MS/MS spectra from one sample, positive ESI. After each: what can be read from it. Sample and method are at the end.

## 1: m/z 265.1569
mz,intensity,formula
86.0964,13,C5H12N+
104.0533,3,
120.0822,100,C8H10N+
121.0844,8,
129.1033,6,C6H13N2O+
150.0613,3,
175.1210,4,
219.1508,5,C13H19N2O+
263.1444,3,
265.1564,48,C14H21N2O3+ (precursor)
Result: Likely Phenylalanylvaline, CC(C)C(NC(=O)C(N)Cc1ccccc1)C(=O)O or a close isomer (C14H20N2O3, [M+H]+). Likely class: Carboxylic acids and derivatives. Confidence 0.88. RT 120 s.
Possible structures for C14H20N2O3 [M+H]+ (probability): 0.88 Phenylalanylvaline, CC(C)C(NC(=O)C(N)Cc1ccccc1)C(=O)O; 0.12 other

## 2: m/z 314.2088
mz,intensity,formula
86.0967,38,C5H12N+
116.0721,51,C5H10NO2+
169.1365,29,
197.1304,23,C10H17N2O2+
199.1472,41,C10H19N2O2+
215.1414,54,C10H19N2O3+
227.1753,22,C12H23N2O2+
288.6821,22,
297.6873,35,
314.2094,100,C15H28N3O4+ (precursor)
Result: Best ion formula, uncertain: C15H28N3O4+. This scan alone may not settle the call. Confidence 0.76. RT 121 s.

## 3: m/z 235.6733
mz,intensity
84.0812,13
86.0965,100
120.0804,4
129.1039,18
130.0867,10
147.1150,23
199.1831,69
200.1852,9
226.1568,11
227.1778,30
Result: No formula scored well. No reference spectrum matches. RT 121 s.

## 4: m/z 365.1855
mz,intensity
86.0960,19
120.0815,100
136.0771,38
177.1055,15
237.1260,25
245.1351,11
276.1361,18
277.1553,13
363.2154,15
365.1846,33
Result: Small ions: 86.0960 C5H12N+. No formula scored well. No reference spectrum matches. RT 122 s.

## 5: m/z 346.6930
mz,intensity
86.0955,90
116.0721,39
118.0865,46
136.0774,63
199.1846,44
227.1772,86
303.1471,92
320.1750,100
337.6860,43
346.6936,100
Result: Small ions: 118.0865 C5H12NO2+, 116.0721 C5H10NO2+, 86.0955 C5H12N+. No formula scored well. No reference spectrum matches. RT 123 s.

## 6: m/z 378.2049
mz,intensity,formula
86.0964,35,C5H12N+
116.0719,39,C5H10NO2+
120.0814,49,C8H10N+
129.1036,25,C6H13N2O+
136.0776,84,C8H10NO+
237.1263,17,C12H17N2O3+
263.1411,85,C14H19N2O3+
264.1465,16,
279.1365,36,C14H19N2O4+
378.2029,100,C19H28N3O5+ (precursor)
Result: Tentatively Tyr-Val-Pro, CC(C)C(NC(=O)C(N)Cc1ccc(O)cc1)C(=O)N1CCCC1C(=O)O or a related isomer (C19H27N3O5, [M+H]+). Likely class: Carboxylic acids and derivatives. Confidence 0.51. RT 123 s.
Possible structures for C19H27N3O5 [M+H]+ (probability): 0.11 Tyr-Val-Pro, CC(C)C(NC(=O)C(N)Cc1ccc(O)cc1)C(=O)N1CCCC1C(=O)O; 0.08 Val-Tyr-Pro, CC(C)C(N)C(=O)NC(Cc1ccc(O)cc1)C(=O)N1CCCC1C(=O)O; 0.81 other

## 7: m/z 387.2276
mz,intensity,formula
86.0967,33,C5H12N+
110.0710,22,C5H8N3+
129.1040,16,C6H13N2O+
143.1197,22,C7H15N2O+
156.0786,19,C6H10N3O2+
217.1204,100,C9H17N2O4+
229.1566,22,C11H21N2O3+
270.1844,21,C13H24N3O3+
340.2221,30,
387.2314,88,
Result: Best ion formula, uncertain: C17H31N4O6+. This scan alone may not settle the call. Confidence 0.58. RT 124 s.

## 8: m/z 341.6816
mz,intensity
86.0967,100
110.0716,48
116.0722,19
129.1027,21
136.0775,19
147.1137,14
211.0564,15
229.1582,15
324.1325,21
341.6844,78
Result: Small ions: 116.0722 C5H10NO2+, 86.0967 C5H12N+. No formula scored well. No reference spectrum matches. RT 124 s.

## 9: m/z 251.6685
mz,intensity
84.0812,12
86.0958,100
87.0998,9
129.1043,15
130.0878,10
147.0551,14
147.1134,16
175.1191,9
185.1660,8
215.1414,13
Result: No formula scored well. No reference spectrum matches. RT 124 s.

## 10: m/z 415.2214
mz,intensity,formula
86.0962,46,C5H12N+
155.0827,21,C7H11N2O2+
187.1096,75,C8H15N2O3+
197.1296,21,C10H17N2O2+
201.1253,22,C9H17N2O3+
214.1220,19,
215.1395,30,C10H19N2O3+
229.1574,100,C11H21N2O3+
413.2390,25,
415.2246,71,C18H31N4O7+ (precursor)
Result: Ion C18H31N4O7+, likely [M+H]+ of C18H30N4O7; structure open. Likely class: Polypeptides. This scan alone may not settle the call. Confidence 0.86. RT 126 s.

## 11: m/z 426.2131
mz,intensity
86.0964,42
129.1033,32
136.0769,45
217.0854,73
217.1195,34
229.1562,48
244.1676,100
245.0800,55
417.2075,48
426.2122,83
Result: Small ions: 86.0964 C5H12N+. No formula scored well. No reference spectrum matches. RT 126 s.

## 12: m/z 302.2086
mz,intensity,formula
84.0806,15,C5H10N+
86.0965,100,C5H12N+
116.0714,17,C5H10NO2+
157.1355,40,C8H17N2O+
185.1288,28,C9H17N2O2+
189.1257,14,C8H17N2O3+
199.1840,26,
227.1776,28,C12H23N2O2+
284.1634,16,
302.2098,26,C14H28N3O4+ (precursor)
Result: Ion C14H28N3O4+, likely [M+H]+ of C14H27N3O4; structure open. Confidence 0.87. RT 129 s.
Possible structures for C14H27N3O4 [M+H]+ (probability): 0.06 Ala-Ile-Val, CCC(C)C(NC(=O)C(C)N)C(=O)NC(C(=O)O)C(C)C; 0.04 Ala-Leu-Val, CC(C)CC(NC(=O)C(C)N)C(=O)NC(C(=O)O)C(C)C; 0.90 other

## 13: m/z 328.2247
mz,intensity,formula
86.0954,49,C5H12N+
116.0708,100,C5H10NO2+
120.0822,86,C8H10N+
183.1507,30,C10H19N2O+
185.1656,29,C10H21N2O+
211.1490,28,
213.1623,61,C11H21N2O2+
326.1728,22,
326.2092,49,
328.2252,98,C16H30N3O4+ (precursor)
Result: Tentatively Ile-Val-Pro, CCC(C)C(N)C(=O)NC(C(=O)N1CCCC1C(=O)O)C(C)C or a related isomer (C16H29N3O4, [M+H]+). Confidence 0.50. RT 132 s.
Possible structures for C16H29N3O4 [M+H]+ (probability): 0.06 Leu-Val-Pro, CC(C)CC(N)C(=O)NC(C(=O)N1CCCC1C(=O)O)C(C)C; 0.06 Ile-Val-Pro, CCC(C)C(N)C(=O)NC(C(=O)N1CCCC1C(=O)O)C(C)C; 0.88 other

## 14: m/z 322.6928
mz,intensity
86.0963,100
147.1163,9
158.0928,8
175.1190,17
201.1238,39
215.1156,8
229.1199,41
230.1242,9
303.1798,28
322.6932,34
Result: Small ions: 86.0963 C5H12N+. No formula scored well. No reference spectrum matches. RT 135 s.

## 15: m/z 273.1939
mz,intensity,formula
84.0802,10,C5H10N+
86.0967,28,C5H12N+
87.1001,10,
120.0809,11,C8H10N+
129.1038,9,C6H13N2O+
147.1160,11,
160.1101,33,C6H14N3O2+
168.1399,9,C10H18NO+
214.1459,27,C11H20NO3+
273.1934,100,C12H25N4O3+ (precursor)
Result: Ion C12H25N4O3+, likely [M+H]+ of C12H24N4O3; structure open. This scan alone may not settle the call. Confidence 0.92. RT 136 s.
Possible structures for C12H24N4O3 [M+H]+ (probability): 0.11 CCC(C)C(NC(=O)CCCCNC(=N)N)C(=O)O (in silico); 0.07 CC(C)CC(NC(=O)CCCCNC(=N)N)C(=O)O (in silico); 0.82 other

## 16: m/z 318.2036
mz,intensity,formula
85.0397,27,C3H5N2O+
86.0962,83,C5H12N+
127.0876,29,C6H11N2O+
143.1205,34,C7H15N2O+
159.1147,40,C7H15N2O2+
173.1307,56,C8H17N2O2+
187.1088,36,C8H15N2O3+
201.1251,100,C9H17N2O3+
205.1228,25,C13H17O2+
318.2028,59,C14H28N3O5+ (precursor)
Result: Best ion formula, uncertain: C14H28N3O5+. Confidence 0.83. RT 138 s.
Possible structures for C14H27N3O5 [M+H]+ (probability): 0.14 Leu-Ser-Val, CC(C)CC(N)C(=O)NC(CO)C(=O)NC(C(=O)O)C(C)C; 0.12 Ile-Ser-Val, CCC(C)C(N)C(=O)NC(CO)C(=O)NC(C(=O)O)C(C)C; 0.09 Ser-Val-Ile, CCC(C)C(NC(=O)C(NC(=O)C(N)CO)C(C)C)C(=O)O; 0.09 Ser-Ile-Val, CCC(C)C(NC(=O)C(N)CO)C(=O)NC(C(=O)O)C(C)C; 0.08 Ser-Leu-Val, CC(C)CC(NC(=O)C(N)CO)C(=O)NC(C(=O)O)C(C)C; 0.48 other

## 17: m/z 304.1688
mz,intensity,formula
86.0959,48,C5H12N+
120.0830,21,C8H10N+
132.0810,27,C9H10N+
144.0809,37,C10H10N+
157.1363,29,C8H17N2O+
159.0940,100,C10H11N2+
170.0638,26,
188.0730,25,C11H10NO2+
287.1419,44,C16H19N2O3+
304.1687,62,C16H22N3O3+ (precursor)
Result: Likely Val-trp, CC(C)C(N)C(=O)NC(Cc1c[nH]c2ccccc12)C(=O)O or a close isomer (C16H21N3O3, [M+H]+). Confidence 0.76. RT 144 s.
Possible structures for C16H21N3O3 [M+H]+ (probability): 0.11 tryptophylvaline, CC(C)C(NC(=O)C(N)Cc1c[nH]c2ccccc12)C(=O)O; 0.10 Val-trp, CC(C)C(N)C(=O)NC(Cc1c[nH]c2ccccc12)C(=O)O; 0.79 other

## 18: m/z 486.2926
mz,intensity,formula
86.0957,26,C5H12N+
157.0987,13,C7H13N2O2+
157.1356,11,C8H17N2O+
185.1313,13,C9H17N2O2+
215.1409,97,C10H19N2O3+
302.1724,32,C13H24N3O5+
468.2841,13,C22H38N5O6+
483.2503,18,
483.7569,14,
486.2916,100,C22H40N5O7+ (precursor)
Result: Ion C22H40N5O7+, likely [M+H]+ of C22H39N5O7; structure open. This scan alone may not settle the call. Confidence 0.88. RT 145 s.
Possible structures for C22H39N5O7 [M+H]+ (probability): 0.07 CC(C)CC(N)C(=O)NC(C)C(=O)NC(CO)C(=O)N1CCCC1C(=O)NC(C(=O)O)C(C)C (in silico); 0.03 CC(C)CC(NC(=O)C(C)N)C(=O)NC(CO)C(=O)N1CCCC1C(=O)NC(C(=O)O)C(C)C (in silico); 0.90 other

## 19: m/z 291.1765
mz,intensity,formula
86.0964,100,C5H12N+
90.0548,43,C3H8NO2+
110.0728,33,
120.0840,17,C5H14NS+
129.1050,22,
178.1349,27,
223.1560,35,
224.1439,18,
251.1524,42,
252.1548,18,
Result: Best ion formula, uncertain: C13H27N2O3S+. This scan alone may not settle the call. Confidence 0.66. RT 145 s.

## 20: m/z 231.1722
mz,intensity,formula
86.0963,100,C5H12N+
118.0875,16,C5H12NO2+
121.0608,7,C3H9N2O3+
129.1086,10,
159.1078,8,
162.2050,9,
184.0392,7,
186.1079,7,
209.1416,9,
231.1741,93,C11H23N2O3+ (precursor)
Result: Best ion formula, uncertain: C11H23N2O3+. Confidence 0.56. RT 146 s.

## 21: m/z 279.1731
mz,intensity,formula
86.0965,12,C5H12N+
120.0817,100,C8H10N+
121.0853,9,
132.1030,6,C6H14NO2+
143.1209,2,
173.1307,2,
226.1559,5,
233.1667,5,C14H21N2O+
244.1668,2,
279.1730,66,C15H23N2O3+ (precursor)
Result: Tentatively H-Phe-Leu-OH, CC(C)CC(NC(=O)C(N)Cc1ccccc1)C(=O)O or a related isomer (C15H22N2O3, [M+H]+). Confidence 0.54. RT 147 s.

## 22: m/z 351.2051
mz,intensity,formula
86.0969,25,C5H12N+
120.0816,29,C8H10N+
123.0562,100,C6H7N2O+
136.0777,27,C8H10NO+
207.1143,16,C11H15N2O2+
208.1479,18,
233.1659,14,C14H21N2O+
236.1416,70,C12H18N3O2+
261.1626,16,C15H21N2O2+
351.2040,55,C17H27N4O4+ (precursor)
Result: Ion C17H27N4O4+, likely [M+H]+ of C17H26N4O4; structure open. This scan alone may not settle the call. Confidence 0.73. RT 147 s.

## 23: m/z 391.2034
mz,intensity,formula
86.0954,61,C5H12N+
104.0531,42,C4H10NS+
148.0983,75,C6H14NO3+
149.0762,40,C5H13N2OS+
201.1250,29,C9H17N2O3+
215.1402,36,C10H19N2O3+
243.1361,31,C11H19N2O4+
260.1079,66,C10H18N3O3S+
389.2395,34,
391.2039,100,C16H31N4O5S+ (precursor)
Result: Ion C16H31N4O5S+, likely [M+H]+ of C16H30N4O5S; structure open. Confidence 0.85. RT 147 s.
Possible structures for C16H30N4O5S [M+H]+ (probability): 0.06 Met-Gln-Leu, CSCCC(N)C(=O)NC(CCC(N)=O)C(=O)NC(CC(C)C)C(=O)O; 0.05 Met-Gln-Ile, CCC(C)C(NC(=O)C(CCC(N)=O)NC(=O)C(N)CCSC)C(=O)O; 0.89 other

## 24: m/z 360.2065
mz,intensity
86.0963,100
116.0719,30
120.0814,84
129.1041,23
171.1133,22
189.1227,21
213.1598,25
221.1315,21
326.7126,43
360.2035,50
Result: Small ions: 116.0719 C5H10NO2+, 86.0963 C5H12N+. No formula scored well. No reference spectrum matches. RT 148 s.

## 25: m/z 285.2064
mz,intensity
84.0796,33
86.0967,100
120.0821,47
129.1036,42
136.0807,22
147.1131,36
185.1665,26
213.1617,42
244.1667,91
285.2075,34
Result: Small ions: 120.0821 C8H10N+, 86.0967 C5H12N+. No formula scored well. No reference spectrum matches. RT 148 s.

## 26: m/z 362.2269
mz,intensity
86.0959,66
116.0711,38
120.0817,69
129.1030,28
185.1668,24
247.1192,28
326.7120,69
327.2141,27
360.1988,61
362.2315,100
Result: Small ions: 116.0711 C5H10NO2+, 86.0959 C5H12N+. No formula scored well. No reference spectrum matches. RT 149 s.

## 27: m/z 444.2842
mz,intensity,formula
86.0967,89,C5H12N+
127.0880,19,C6H11N2O+
197.1309,20,C10H17N2O2+
203.1425,22,
215.1403,41,C10H19N2O3+
229.1568,100,C11H21N2O3+
242.1526,64,C11H20N3O3+
442.2679,41,
442.7355,19,
444.2842,90,C20H38N5O6+ (precursor)
Result: Best ion formula, uncertain: C20H38N5O6+. Confidence 0.53. RT 150 s.

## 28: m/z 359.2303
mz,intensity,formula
86.0963,87,C5H12N+
116.0737,39,
120.0813,57,C8H10N+
141.1032,48,C7H13N2O+
189.1270,52,
200.1422,81,
228.1360,100,C10H18N3O3+
229.1550,65,C11H21N2O3+
326.7128,63,
359.2258,44,
Result: Ion C16H31N4O5+, likely [M+H]+ of C16H30N4O5; structure open. Confidence 0.89. RT 152 s.

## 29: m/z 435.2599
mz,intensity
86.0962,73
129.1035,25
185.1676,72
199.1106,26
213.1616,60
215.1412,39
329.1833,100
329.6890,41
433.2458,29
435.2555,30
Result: Small ions: 86.0962 C5H12N+. No formula scored well. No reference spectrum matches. RT 152 s.

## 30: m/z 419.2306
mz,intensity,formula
86.0969,28,C5H12N+
120.0822,26,C8H10N+
169.1368,15,
233.1512,28,C10H21N2O4+
272.1625,25,C12H22N3O4+
286.1774,16,C13H24N3O4+
399.2611,15,
417.2311,18,
417.2713,29,
419.2296,100,C21H31N4O5+ (precursor)
Result: Ion C21H31N4O5+, likely [M+H]+ of C21H30N4O5; structure open. This scan alone may not settle the call. Confidence 0.78. RT 153 s.
Possible structures for C21H30N4O5 [M+H]+ (probability): 0.10 CC(C)C(NC(=O)C1CCCN1C(=O)C(N)Cc1ccccc1)C(=O)NCC(=O)O (in silico); 0.90 other

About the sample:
Organism or sample type: Mus musculus
Instrument: maXis
Preparation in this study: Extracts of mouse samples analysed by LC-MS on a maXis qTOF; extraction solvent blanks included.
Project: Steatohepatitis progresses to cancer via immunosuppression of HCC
